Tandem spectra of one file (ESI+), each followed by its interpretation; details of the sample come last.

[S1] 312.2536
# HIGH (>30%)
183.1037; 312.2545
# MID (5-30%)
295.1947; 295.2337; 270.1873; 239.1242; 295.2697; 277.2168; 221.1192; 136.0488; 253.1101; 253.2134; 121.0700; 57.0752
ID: Best ion formula, uncertain: C18H34NO3+. Some main peaks are unassigned, so the spectrum may be mixed. Retention 1.3 min.

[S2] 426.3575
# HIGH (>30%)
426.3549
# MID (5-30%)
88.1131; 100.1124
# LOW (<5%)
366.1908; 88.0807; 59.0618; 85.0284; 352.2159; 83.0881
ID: Best ion formula, uncertain: C25H48NO4+. Retention 1.2 min.
Assigned peaks: 85.0284 C4H5O2+ | 88.1131 C5H14N+ | 100.1124 C6H14N+ | 426.3549 precursor

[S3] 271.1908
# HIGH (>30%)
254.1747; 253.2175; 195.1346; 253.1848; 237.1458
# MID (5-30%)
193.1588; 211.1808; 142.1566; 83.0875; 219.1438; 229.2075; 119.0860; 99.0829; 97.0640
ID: Unassigned. Retention 0.5 min.

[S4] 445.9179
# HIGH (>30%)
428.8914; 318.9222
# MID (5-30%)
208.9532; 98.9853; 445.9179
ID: [M+NH4]+ of C9H15Cl6O4P, probably Tris(1,3-dichloro-2-propyl) phosphate, O=P(OC(CCl)CCl)(OC(CCl)CCl)OC(CCl)CCl. Retention 0.7 min.
Assigned peaks: 208.9532 C3H8Cl2O4P+ | 428.8914 C9H16Cl6O4P+ | 445.9179 precursor
Structure candidates for C9H15Cl6O4P [M+NH4]+, most likely first: Tris(1,3-dichloro-2-propyl) phosphate, O=P(OC(CCl)CCl)(OC(CCl)CCl)OC(CCl)CCl (0.74) | tris(2,3-dichloropropyl) phosphate, O=P(OCC(Cl)CCl)(OCC(Cl)CCl)OCC(Cl)CCl (0.07) | something else (0.19)

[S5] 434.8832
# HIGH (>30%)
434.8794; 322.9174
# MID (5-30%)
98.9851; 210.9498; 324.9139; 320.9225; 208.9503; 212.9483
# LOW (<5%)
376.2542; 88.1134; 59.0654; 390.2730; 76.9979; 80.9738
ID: Likely inorganic or metal-containing ion. Retention 0.7 min.

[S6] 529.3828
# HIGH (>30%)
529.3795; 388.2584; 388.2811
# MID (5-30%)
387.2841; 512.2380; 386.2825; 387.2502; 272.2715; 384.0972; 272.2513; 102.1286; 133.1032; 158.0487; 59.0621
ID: Low-mass fragments fit 102.1286 C6H16N+. Retention 1.1 min.

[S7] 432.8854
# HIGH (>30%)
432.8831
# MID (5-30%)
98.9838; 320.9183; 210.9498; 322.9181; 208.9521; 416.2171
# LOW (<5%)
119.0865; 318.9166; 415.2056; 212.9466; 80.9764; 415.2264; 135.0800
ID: Likely inorganic or metal-containing ion. Retention 0.7 min.

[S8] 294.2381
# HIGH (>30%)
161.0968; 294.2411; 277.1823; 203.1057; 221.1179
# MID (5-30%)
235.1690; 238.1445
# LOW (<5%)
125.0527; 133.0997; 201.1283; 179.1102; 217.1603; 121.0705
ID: Best ion formula, uncertain: C16H33NNaO2+. Another ion of the same compound would help confirm this. Retention 1.0 min.

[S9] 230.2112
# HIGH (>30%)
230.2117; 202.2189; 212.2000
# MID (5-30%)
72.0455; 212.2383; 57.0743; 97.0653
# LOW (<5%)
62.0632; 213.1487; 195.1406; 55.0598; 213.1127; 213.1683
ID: Losses from the precursor: H2O to 212.2000. Low-mass fragments fit 72.0455 C3H6NO+. Retention 0.8 min.

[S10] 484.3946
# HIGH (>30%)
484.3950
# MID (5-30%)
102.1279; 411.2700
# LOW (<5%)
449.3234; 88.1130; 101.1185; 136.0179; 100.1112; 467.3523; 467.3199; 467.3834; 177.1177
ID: Candidate ion formulas, none certain: C35H50N+ 0.70. Assuming C35H50N+: fragment formulas: 102.1279 C6H16N+, 100.1112 C6H14N+, 88.1130 C5H14N+. Retention 1.2 min.

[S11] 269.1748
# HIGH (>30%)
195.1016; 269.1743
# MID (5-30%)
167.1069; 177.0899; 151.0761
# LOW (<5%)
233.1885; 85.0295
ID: Best ion formula, uncertain: C15H25O4+. Retention 0.7 min.
Assigned peaks: 151.0761 C9H11O2+ | 167.1069 C10H15O2+ | 195.1016 C11H15O3+ | 269.1743 precursor

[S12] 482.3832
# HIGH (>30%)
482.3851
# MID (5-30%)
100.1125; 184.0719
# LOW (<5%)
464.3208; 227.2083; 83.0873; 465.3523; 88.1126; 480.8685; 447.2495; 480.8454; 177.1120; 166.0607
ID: Low-mass fragments fit 100.1125 C6H14N+, 88.1126 C5H14N+. Retention 1.2 min.

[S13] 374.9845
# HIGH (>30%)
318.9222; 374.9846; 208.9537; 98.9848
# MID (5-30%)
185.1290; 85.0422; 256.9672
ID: Likely inorganic or metal-containing ion. Retention 0.9 min.

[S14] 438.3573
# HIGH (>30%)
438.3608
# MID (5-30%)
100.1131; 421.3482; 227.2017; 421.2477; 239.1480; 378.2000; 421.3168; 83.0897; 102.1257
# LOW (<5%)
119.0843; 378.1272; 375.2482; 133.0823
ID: Best ion formula, uncertain: C26H48NO4+. Retention 1.2 min.

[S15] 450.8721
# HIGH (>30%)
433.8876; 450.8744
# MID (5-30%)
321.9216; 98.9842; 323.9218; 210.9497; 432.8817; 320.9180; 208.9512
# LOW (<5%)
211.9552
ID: Composition C9H15Cl6NaO4P+; not identified further. Another ion of the same compound would help confirm this. Some main peaks are unassigned, so the spectrum may be mixed. Retention 0.8 min.

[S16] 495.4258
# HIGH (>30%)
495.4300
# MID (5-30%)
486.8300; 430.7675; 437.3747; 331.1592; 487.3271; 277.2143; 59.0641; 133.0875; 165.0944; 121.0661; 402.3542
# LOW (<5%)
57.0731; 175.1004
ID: Low-mass fragments fit 121.0661 C8H9O+. Retention 0.9 min.

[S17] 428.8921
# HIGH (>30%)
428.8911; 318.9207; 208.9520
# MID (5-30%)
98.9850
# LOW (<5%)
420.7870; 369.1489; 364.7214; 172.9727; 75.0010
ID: C9H16Cl6O4P+; most likely C9H15Cl6O4P as [M+H]+. No structure assigned. Retention 0.8 min.

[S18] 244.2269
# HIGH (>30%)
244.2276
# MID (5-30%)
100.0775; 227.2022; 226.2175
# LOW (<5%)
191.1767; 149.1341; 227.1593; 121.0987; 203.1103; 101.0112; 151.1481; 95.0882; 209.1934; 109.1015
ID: Best ion formula, uncertain: C14H30NO2+. Another ion of the same compound would help confirm this. Retention 0.7 min.

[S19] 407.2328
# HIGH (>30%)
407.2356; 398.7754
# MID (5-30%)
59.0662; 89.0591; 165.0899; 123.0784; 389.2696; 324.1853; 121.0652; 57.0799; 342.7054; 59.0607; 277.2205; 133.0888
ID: Low-mass fragments fit 89.0591 C4H9O2+, 59.0607 C2H7N2+. Retention 0.9 min.

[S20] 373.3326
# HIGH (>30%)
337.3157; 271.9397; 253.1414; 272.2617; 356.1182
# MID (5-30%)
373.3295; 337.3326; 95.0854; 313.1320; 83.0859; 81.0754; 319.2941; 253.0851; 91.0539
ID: Best ion formula, uncertain: C22H45O4+. A better scan would help confirm this. Retention 1.1 min.

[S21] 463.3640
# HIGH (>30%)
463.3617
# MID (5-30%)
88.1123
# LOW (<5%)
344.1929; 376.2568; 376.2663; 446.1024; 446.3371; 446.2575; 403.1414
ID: Candidate ion formulas, none certain: C26H47N4O3+ 0.73. If right, neutral C26H46N4O3, [M+H]+. Assuming C26H47N4O3+: peaks explained: 446.3371 C26H44N3O3+, 88.1123 C5H14N+. Losses from the precursor: NH3 to 446.3371. Retention 0.9 min.

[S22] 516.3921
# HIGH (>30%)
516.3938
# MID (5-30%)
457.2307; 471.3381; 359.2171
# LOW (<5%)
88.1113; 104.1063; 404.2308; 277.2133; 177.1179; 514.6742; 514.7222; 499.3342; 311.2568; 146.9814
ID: Low-mass fragments fit 104.1063 C5H14NO+, 88.1113 C5H14N+. Retention 1.1 min.

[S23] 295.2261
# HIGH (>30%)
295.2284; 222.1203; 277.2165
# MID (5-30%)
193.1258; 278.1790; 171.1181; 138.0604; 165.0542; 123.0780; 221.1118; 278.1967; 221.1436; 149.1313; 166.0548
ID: Best ion formula, uncertain: C18H31O3+. Retention 0.8 min.

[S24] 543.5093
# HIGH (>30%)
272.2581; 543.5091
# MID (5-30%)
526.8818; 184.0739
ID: Best ion formula, uncertain: C32H67N2O4+. Retention 1.0 min.
Assigned peaks: 272.2581 C16H34NO2+ | 543.5091 precursor

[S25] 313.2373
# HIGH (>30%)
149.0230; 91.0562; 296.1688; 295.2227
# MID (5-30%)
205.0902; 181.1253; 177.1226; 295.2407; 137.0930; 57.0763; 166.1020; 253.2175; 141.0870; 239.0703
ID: Best ion formula, uncertain: C18H33O4+. Retention 0.5 min.

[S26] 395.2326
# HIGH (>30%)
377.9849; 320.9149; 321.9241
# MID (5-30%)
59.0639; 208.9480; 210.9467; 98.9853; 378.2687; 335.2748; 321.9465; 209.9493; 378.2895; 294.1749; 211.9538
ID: Best ion formula, uncertain: C24H31N2O3+. Some main peaks are unassigned, so the spectrum may be mixed. Retention 0.9 min.

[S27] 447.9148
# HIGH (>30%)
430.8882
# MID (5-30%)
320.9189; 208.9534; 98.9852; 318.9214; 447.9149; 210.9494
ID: Best ion formula, uncertain: C9H19Cl6NO4P+. The selected precursor is its M+2 isotope peak. Retention 0.7 min.

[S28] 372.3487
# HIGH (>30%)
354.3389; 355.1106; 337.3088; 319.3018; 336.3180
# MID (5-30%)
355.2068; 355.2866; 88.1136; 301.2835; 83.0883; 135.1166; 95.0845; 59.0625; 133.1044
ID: Losses from the precursor: H2O to 354.3389. Low-mass fragments fit 135.1166 C10H15+. Retention 1.3 min.

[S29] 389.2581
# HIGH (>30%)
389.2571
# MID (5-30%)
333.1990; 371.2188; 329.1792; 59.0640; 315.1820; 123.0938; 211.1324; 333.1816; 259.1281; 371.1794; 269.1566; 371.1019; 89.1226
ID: Best ion formula, uncertain: C26H33N2O+. Retention 0.5 min.

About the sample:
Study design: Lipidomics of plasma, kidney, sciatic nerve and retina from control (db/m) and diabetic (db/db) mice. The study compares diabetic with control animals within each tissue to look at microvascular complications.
Sample metadata: run type: pooled QC
Data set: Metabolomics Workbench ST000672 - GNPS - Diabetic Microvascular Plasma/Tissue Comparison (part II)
